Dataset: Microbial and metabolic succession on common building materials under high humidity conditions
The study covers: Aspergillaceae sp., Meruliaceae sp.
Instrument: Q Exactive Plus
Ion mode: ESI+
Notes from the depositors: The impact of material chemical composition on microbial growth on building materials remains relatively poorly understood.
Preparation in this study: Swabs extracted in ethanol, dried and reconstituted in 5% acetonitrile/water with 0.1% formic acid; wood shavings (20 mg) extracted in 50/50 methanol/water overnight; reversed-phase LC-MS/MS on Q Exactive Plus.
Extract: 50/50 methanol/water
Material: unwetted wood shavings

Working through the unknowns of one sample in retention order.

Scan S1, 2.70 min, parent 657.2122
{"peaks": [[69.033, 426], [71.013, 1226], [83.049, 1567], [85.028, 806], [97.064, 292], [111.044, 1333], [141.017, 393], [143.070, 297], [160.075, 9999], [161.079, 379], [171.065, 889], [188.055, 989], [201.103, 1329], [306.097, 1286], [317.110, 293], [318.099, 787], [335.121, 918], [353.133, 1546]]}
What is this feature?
Ranked ion formulas (unconfirmed): C28H37N2O16+ (94% of fragment height). Assuming C28H37N2O16+: fragments: 306.097 C15H16NO6+, 201.103 C12H13N2O+, 188.055 C7H10NO5+, 171.065 C8H11O4+, 160.075 C10H10NO+, 111.044 C6H7O2+, 85.028 C4H5O2+, 83.049 C5H7O+, 71.013 C3H3O2+, 69.033 C4H5O+. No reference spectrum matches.

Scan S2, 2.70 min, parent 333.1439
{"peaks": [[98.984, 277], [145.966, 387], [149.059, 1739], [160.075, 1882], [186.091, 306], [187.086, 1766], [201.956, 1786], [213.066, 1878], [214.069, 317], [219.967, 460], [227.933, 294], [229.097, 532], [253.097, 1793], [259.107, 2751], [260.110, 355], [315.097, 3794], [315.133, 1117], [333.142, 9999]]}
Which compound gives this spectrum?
Neutral losses: H2O to 315.133, C6H10O4 to 187.086. Formula: undetermined. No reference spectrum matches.

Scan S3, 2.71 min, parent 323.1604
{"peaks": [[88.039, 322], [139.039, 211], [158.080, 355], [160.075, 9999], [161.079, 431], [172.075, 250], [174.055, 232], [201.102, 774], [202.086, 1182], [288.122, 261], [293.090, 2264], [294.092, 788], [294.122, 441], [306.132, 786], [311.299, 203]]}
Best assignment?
Ion C16H23N2O5+, likely [M+H]+ of C16H22N2O5; structure open.
Peak formulas, by exact mass: 306.132 C16H20NO5+ (loss of NH3) | 202.086 C12H12NO2+ | 201.102 C12H13N2O+ | 160.075 C10H10NO+
Chance of each structure for C16H22N2O5 [M+H]+: CC1OC(NCCc2c[nH]c3ccc(O)cc23)C(O)C(O)C1O (in silico) 7% | CC1OC(O)C(NCCc2c[nH]c3ccc(O)cc23)C(O)C1O (in silico) 5% | other 88%

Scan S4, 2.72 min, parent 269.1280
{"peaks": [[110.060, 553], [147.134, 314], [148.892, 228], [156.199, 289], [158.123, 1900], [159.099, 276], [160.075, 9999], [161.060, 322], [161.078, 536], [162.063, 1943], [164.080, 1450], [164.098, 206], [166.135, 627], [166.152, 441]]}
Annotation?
Tentative composition C16H17N2O2+.
Peak formulas, by exact mass: 160.075 C10H10NO+ | 110.060 C6H8NO+

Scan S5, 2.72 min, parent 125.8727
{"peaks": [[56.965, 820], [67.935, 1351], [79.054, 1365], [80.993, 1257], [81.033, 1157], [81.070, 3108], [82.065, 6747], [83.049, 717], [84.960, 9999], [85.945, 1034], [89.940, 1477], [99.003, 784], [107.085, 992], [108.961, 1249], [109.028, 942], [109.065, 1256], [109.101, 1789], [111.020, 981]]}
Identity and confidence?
Formula: undetermined. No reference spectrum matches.

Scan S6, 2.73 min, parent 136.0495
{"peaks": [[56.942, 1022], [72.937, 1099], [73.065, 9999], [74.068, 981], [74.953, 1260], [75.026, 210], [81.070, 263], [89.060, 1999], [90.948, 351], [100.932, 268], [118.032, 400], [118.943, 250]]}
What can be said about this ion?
By mass alone: 73.065 C4H9O+. Formula: undetermined. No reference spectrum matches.

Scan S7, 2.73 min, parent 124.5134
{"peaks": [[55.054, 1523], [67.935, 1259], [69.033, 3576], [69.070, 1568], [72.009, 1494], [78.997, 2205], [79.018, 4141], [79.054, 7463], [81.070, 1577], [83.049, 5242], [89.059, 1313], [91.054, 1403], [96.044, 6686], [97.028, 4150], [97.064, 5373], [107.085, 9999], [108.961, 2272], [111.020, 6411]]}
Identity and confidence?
Formula: undetermined. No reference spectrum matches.

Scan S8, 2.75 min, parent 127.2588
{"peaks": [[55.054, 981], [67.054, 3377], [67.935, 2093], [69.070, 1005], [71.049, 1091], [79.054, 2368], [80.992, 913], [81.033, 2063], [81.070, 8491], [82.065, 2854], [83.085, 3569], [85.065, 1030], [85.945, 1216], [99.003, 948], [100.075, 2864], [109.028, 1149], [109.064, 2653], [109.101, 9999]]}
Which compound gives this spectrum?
Formula: undetermined. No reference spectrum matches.

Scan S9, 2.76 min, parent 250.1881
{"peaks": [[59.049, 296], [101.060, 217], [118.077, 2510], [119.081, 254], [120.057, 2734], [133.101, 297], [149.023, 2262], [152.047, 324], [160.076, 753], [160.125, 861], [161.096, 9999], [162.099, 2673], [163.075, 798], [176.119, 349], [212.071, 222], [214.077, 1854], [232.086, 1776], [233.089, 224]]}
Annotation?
Tentative composition C16H25O2+. What was isolated is the M+1 isotope of that ion.

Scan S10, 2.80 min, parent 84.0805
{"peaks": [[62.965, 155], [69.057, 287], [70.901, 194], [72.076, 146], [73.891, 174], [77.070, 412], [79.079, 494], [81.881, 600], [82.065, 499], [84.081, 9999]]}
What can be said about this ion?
Ion formula C5H10N+; adduct and structure open.

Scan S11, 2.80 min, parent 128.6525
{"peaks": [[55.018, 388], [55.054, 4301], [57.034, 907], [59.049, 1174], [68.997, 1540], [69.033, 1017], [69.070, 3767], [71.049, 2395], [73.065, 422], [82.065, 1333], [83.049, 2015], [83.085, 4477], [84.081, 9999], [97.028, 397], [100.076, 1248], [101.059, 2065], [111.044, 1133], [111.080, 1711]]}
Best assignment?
Formula: undetermined. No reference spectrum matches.

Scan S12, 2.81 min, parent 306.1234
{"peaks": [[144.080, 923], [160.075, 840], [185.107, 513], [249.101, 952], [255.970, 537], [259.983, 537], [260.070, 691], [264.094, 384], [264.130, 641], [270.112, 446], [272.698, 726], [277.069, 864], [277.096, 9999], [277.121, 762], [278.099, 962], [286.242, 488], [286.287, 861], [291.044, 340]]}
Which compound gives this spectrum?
Tentative composition C18H16N3O2+.
Peak formulas, by exact mass: 277.096 C17H13N2O2+ (loss of CH3N) | 260.070 C17H10NO2+ (loss of CH6N2) | 249.101 C16H13N2O+ (loss of C2H3NO) | 185.107 C12H13N2+ | 160.075 C10H10NO+ | 144.080 C10H10N+

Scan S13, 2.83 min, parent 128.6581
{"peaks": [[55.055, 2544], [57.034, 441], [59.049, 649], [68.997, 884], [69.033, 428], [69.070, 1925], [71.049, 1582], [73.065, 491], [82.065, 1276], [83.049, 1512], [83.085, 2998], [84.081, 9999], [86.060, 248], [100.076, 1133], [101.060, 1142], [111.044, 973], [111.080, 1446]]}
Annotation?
Formula: undetermined. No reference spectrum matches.

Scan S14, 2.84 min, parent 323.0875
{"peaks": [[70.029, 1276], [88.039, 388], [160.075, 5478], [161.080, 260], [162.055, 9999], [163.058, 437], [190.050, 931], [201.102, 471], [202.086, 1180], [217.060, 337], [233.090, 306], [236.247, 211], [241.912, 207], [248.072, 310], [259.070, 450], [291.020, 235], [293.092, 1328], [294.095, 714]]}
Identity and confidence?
By mass alone: 70.029 C3H4NO+. Ranked ion formulas (unconfirmed): C14H15N2O7+ (66% of fragment height). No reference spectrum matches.

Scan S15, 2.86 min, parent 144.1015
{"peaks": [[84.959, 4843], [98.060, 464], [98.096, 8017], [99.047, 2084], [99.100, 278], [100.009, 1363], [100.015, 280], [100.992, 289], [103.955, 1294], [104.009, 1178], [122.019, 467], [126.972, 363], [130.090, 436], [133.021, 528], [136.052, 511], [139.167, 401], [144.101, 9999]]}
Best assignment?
Ion formula C7H14NO2+; adduct and structure open.

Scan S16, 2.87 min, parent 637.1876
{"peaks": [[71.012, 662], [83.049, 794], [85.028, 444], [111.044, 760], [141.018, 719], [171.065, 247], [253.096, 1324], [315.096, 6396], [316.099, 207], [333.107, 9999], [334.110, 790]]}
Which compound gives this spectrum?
Tentative composition C28H33N2O15+.
Peak formulas, by exact mass: 333.107 C16H17N2O6+ | 315.096 C16H15N2O5+ | 253.096 C15H13N2O2+ | 141.018 C6H5O4+ | 111.044 C6H7O2+ | 85.028 C4H5O2+ | 83.049 C5H7O+ | 71.012 C3H3O2+

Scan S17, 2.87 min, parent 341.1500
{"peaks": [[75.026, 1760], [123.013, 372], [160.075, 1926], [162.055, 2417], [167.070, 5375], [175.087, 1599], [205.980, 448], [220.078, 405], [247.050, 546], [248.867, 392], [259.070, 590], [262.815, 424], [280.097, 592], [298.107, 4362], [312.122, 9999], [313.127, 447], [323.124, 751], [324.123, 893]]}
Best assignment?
Ranked ion formulas (unconfirmed): C19H21N2O4+ (67% of fragment height). The first would be C19H20N2O4 as [M+H]+. Assuming C19H21N2O4+: peaks explained: 324.123 C19H18NO4+, 312.122 C18H18NO4+, 298.107 C17H16NO4+, 280.097 C17H14NO3+, 259.070 C13H11N2O4+, 175.087 C10H11N2O+, 167.070 C9H11O3+, 162.055 C9H8NO2+, 160.075 C10H10NO+. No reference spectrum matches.

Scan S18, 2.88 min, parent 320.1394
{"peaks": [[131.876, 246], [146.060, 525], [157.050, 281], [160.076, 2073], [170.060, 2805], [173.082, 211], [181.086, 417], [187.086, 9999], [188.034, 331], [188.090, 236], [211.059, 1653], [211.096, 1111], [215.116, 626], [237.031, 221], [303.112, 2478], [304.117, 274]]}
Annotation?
Neutral losses: NH3 to 303.112. Ranked ion formulas (unconfirmed): C14H23N3NaO2S+ (68% of fragment height). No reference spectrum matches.

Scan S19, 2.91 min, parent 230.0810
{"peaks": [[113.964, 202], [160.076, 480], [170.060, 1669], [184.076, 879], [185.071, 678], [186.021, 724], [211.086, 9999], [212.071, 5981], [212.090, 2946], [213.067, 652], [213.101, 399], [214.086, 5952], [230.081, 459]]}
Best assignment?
Tentative composition C13H12NO3+.

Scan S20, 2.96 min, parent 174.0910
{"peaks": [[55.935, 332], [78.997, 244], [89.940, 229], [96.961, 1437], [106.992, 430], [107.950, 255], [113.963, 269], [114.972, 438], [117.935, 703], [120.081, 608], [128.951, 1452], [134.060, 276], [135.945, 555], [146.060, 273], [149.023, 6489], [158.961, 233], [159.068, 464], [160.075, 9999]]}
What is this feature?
Ion C11H12NO+, likely [M+H]+ of C11H11NO; structure open.
Peak formulas, by exact mass: 160.075 C10H10NO+ (loss of CH2) | 120.081 C8H10N+ (loss of C3H2O)
Chance of each structure: 4-methoxy-3-azabicyclo[4.4.1]undeca-1(10),2,4,6,8-pentaene, COC1=CC2=CC=CC=C(C=N1)C2 as [M+H]+ 7% | 1-hydroxy-3,6-dimethylquinolin-1-ium, Cc1ccc2c(c1)cc(C)c[n+]2O as [M]+ 7% | 1,2-dimethylquinolin-1-ium-8-ol, Cc1ccc2cccc(O)c2[n+]1C as [M]+ 7% | 4-cyclohexa-1,5-dien-1-yl-1H-pyridin-2-one, O=c1cc(C2=CCCC=C2)cc[nH]1 as [M+H]+ 7% | other 72%

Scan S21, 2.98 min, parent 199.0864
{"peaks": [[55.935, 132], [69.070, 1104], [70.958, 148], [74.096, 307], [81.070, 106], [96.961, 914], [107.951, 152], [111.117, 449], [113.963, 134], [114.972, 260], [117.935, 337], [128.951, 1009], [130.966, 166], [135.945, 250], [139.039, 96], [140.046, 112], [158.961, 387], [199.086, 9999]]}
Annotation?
Tentative composition C12H11N2O+.

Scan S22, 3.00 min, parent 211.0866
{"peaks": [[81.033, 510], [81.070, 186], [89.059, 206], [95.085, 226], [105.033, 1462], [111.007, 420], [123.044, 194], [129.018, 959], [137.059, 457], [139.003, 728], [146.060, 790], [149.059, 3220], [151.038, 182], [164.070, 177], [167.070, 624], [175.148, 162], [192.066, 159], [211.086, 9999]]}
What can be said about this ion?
Tentative composition C13H11N2O+. This spectrum alone may not be enough to confirm it.

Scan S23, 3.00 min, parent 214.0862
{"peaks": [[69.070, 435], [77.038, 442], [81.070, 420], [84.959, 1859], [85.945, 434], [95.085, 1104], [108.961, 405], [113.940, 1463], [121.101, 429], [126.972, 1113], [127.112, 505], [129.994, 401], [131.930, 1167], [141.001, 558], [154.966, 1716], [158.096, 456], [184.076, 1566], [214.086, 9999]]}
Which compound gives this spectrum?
Neutral losses: CH2O to 184.076. By mass alone: 158.096 C11H12N+, 81.070 C6H9+, 77.038 C6H5+. Formula: undetermined. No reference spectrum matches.

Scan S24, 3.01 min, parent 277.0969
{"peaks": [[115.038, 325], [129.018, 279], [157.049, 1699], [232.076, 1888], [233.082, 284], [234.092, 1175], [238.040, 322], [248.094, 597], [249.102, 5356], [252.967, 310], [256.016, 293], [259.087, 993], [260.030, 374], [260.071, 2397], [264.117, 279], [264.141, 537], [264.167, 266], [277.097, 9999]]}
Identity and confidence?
Ion C17H13N2O2+, likely [M+H]+ of C17H12N2O2; structure open.
Peak formulas, by exact mass: 277.097 precursor | 260.071 C17H10NO2+ (loss of NH3) | 259.087 C17H11N2O+ (loss of H2O) | 249.102 C16H13N2O+ (loss of CO) | 248.094 C16H12N2O+• | 234.092 C16H12NO+ (loss of HNCO) | 232.076 C16H10NO+ (loss of CH3NO)

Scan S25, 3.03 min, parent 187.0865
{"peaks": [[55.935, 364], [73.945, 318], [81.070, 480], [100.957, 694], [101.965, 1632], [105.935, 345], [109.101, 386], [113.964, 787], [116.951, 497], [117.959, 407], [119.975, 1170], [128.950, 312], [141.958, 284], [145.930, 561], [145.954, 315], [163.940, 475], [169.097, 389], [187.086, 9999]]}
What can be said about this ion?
Ion formula C11H11N2O+; adduct and structure open. Another ion of the same compound would help confirm this.
